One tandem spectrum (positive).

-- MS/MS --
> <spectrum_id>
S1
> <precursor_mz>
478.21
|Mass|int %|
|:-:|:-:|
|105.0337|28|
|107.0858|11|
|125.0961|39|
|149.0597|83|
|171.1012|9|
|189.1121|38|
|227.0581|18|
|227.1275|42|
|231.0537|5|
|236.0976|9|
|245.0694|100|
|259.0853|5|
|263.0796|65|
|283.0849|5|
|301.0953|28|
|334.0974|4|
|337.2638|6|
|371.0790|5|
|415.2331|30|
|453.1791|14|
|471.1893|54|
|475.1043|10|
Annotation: Small ions: 125.0961 C8H13O+, 107.0858 C8H11+. No confident formula. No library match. Elutes at 4.8 min.

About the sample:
Listed for the study as a whole: Homo sapiens, Felis catus
Mass spectrometer: qExactive
Extract: 70% methanol swab extract
Method: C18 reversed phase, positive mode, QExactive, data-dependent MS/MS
Project: Fermentation Festival Samples GNPS
